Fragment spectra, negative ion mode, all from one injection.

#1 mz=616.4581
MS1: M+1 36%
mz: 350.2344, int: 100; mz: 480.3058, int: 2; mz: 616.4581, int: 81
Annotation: Ion formula probably C34H66NO6S-. Retention 6.7 min. Collision energy 25.
Annotated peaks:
- m/z 616.4581 C34H66NO6S- precursor
- m/z 350.2344 C17H36NO4S-
Possible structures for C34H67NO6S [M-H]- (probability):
- CC(C)CCCCCCCC=CCCC(O)CC(=O)NC(CS(=O)(=O)O)C(O)CCCCCCCCCCCC(C)C 0.22
- CCCCCCC=CCCC(O)C(=O)NC(CS(=O)(=O)O)C(O)CCCCCCCCCCCCCCCCCCC 0.05
- Flavocristamide A, CC(C)CCCCCCCCCC=CC(O)C(CS(=O)(=O)O)NC(=O)CC(O)CCCCCCCCCCCC(C)C 0.05
- CCCCCCC=CC(O)C(CS(=O)(=O)O)NC(=O)C(O)CCCCCCCCCCCCCCCCCCCCC 0.03
- CCCCCCCCCCCCCCCCC=CC(O)C(CS(=O)(=O)O)NC(=O)C(O)CCCCCCCCCCC 0.03
- not listed 0.62

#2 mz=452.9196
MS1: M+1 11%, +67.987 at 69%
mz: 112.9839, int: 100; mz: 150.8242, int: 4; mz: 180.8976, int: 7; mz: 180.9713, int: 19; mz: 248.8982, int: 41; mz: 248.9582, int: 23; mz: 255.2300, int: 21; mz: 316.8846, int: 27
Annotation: Likely inorganic or metal-containing ion. Retention 6.7 min. Collision energy 25.

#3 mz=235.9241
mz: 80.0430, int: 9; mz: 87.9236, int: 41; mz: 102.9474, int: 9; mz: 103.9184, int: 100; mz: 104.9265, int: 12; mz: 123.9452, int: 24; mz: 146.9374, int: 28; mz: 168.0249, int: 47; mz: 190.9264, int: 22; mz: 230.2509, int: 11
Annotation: Likely inorganic or metal-containing ion. Retention 6.7 min. Collision energy 25.

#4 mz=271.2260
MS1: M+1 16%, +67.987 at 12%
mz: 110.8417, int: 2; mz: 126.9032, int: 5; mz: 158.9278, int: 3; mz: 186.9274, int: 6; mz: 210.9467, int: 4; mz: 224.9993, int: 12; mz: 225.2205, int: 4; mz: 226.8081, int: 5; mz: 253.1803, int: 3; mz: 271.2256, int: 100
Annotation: Ion formula probably C16H31O3-. Retention 6.7 min. Collision energy 25.

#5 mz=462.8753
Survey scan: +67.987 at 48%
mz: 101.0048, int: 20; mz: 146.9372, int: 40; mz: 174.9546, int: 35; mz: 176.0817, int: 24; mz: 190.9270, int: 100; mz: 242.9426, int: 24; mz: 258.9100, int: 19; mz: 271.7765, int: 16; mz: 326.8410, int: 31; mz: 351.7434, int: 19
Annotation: Likely inorganic or metal-containing ion. Retention 6.7 min. Collision energy 25.

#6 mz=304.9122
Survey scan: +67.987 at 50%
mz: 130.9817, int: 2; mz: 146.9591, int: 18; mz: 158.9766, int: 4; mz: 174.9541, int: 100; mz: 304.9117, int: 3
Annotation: Likely inorganic or metal-containing ion. Retention 6.7 min. Collision energy 25.

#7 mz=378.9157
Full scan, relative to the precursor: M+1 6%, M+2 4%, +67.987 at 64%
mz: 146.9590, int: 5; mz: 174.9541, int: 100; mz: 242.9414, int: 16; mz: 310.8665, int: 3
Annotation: Likely inorganic or metal-containing ion. Retention 6.7 min. Collision energy 25.

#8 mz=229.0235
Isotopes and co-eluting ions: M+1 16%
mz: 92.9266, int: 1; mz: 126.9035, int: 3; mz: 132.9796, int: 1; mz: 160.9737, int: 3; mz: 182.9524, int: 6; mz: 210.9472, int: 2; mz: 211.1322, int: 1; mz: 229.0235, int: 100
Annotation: Likely inorganic or metal-containing ion. Retention 6.7 min. Collision energy 25.

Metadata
Mass spectrometer: Thermo Q Exactive Plus Orbitrap
Study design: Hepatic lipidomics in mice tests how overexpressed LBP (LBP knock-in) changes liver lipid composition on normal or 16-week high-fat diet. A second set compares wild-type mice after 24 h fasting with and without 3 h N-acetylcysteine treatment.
Sample: run type: pooled QC; method: negative mode, reversed phase C18; material: Liver; chromatography: Reversed phase; ACQUITY UPLC CSH C18 (100 x 2.1mm,1.7um)
Title: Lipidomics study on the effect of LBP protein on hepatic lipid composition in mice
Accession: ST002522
